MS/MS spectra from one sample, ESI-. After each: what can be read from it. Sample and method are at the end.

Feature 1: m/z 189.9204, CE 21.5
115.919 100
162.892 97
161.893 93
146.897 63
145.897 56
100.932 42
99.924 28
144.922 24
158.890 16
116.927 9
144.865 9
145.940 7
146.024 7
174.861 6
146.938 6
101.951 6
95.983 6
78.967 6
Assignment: Likely inorganic or metal-containing ion. RT 21.3 min.

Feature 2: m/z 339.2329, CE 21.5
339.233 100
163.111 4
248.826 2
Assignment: Likely 2,2`-Methylenebis(6-tert-butyl-p-cresol), Cc1cc(Cc2cc(C)cc(C(C)(C)C)c2O)c(O)c(C(C)(C)C)c1 (C23H32O2, [M-H]-). RT 21.4 min.

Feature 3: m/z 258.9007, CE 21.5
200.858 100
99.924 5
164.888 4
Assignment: Likely inorganic or metal-containing ion. This scan alone may not settle the call. RT 21.3 min.

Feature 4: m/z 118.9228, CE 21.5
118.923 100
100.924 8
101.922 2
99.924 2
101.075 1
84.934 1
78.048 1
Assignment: Likely inorganic or metal-containing ion. The spectrum may be mixed. RT 21.3 min.

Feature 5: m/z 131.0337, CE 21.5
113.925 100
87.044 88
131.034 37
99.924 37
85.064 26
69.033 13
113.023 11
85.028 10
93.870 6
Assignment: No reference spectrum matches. Formula: undetermined. Losses from the precursor: CO2 to 87.044. The spectrum may be mixed. RT 21.3 min.

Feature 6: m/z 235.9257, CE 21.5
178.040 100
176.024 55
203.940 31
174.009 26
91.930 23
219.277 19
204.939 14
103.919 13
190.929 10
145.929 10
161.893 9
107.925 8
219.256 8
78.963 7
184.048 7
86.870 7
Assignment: Likely inorganic or metal-containing ion. RT 21.4 min.

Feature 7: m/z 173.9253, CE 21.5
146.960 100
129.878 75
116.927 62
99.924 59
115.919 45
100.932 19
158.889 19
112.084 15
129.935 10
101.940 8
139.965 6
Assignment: Likely inorganic or metal-containing ion. RT 21.3 min.

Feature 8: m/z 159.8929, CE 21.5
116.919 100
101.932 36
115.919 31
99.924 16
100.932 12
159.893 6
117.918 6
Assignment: Likely inorganic or metal-containing ion. The spectrum may be mixed. RT 21.4 min.

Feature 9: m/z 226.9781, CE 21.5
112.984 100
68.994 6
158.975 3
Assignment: Likely inorganic or metal-containing ion. This scan alone may not settle the call. RT 21.3 min.

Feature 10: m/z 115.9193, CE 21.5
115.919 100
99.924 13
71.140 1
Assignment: Likely inorganic or metal-containing ion. This scan alone may not settle the call. RT 21.3 min.

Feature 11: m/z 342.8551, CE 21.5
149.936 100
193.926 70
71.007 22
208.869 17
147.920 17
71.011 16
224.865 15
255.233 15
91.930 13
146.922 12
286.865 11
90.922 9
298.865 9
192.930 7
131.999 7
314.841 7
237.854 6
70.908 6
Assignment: Likely inorganic or metal-containing ion. RT 21.3 min.

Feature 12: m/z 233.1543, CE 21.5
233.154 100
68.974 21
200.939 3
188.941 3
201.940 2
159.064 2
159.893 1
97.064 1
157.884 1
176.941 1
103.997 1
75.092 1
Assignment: Likely inorganic or metal-containing ion. This scan alone may not settle the call. RT 21.3 min.

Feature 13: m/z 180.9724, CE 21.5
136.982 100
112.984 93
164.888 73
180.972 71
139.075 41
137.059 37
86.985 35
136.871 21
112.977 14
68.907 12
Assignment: Likely inorganic or metal-containing ion. RT 21.3 min.

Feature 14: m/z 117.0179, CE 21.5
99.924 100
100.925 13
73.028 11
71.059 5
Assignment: Likely inorganic or metal-containing ion. The spectrum may be mixed. RT 21.3 min.

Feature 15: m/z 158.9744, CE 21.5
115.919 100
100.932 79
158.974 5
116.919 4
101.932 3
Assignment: Likely inorganic or metal-containing ion. RT 21.4 min.

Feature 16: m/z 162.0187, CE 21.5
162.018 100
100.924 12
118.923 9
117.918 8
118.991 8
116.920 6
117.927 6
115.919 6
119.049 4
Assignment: Likely inorganic or metal-containing ion. The spectrum may be mixed. RT 21.3 min.

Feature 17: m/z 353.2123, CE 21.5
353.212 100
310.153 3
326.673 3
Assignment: Tentative composition C23H29O3-. This scan alone may not settle the call. RT 21.3 min.

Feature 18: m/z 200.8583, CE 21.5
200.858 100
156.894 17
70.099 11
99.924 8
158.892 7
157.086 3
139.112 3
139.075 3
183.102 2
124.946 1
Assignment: Likely inorganic or metal-containing ion. The spectrum may be mixed. RT 21.3 min.

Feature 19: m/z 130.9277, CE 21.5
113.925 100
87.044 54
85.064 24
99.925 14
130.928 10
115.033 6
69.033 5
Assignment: Likely inorganic or metal-containing ion. The spectrum may be mixed. RT 21.3 min.

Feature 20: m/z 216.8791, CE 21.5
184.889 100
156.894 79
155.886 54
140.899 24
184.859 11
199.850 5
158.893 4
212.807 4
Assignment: Likely inorganic or metal-containing ion. RT 21.3 min.

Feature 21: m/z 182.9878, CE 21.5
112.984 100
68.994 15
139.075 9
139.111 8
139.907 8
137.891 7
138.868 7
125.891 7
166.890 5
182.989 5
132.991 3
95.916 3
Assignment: Likely inorganic or metal-containing ion. RT 21.4 min.

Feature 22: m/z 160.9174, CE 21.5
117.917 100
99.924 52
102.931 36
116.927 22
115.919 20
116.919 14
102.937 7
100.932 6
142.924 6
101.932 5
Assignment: Likely inorganic or metal-containing ion. The spectrum may be mixed. RT 21.3 min.

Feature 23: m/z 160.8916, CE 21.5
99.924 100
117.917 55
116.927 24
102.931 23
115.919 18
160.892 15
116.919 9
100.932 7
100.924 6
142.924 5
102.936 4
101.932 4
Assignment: Likely inorganic or metal-containing ion. The spectrum may be mixed. RT 21.4 min.

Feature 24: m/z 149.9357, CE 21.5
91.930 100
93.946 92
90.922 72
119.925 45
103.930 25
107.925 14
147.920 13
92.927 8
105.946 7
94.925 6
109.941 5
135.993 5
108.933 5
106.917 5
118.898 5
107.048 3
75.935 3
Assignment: Likely inorganic or metal-containing ion. RT 21.3 min.

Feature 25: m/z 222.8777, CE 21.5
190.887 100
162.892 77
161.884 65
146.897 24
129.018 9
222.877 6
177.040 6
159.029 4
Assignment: Likely inorganic or metal-containing ion. RT 21.3 min.

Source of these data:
Sample origin: Solanum lycopersicum
MS platform: Thermo Q Exactive Plus Orbitrap
Sample: material: roots; treatment: control (no waterlogging); extract: isopropanol/chloroform/methanol lipid extraction; method: C30 reversed phase, negative mode; strain: Moneymaker; chromatography: Reversed phase; Thermo Accucore C30 (150 x 2.1mm,2.6um)
Title: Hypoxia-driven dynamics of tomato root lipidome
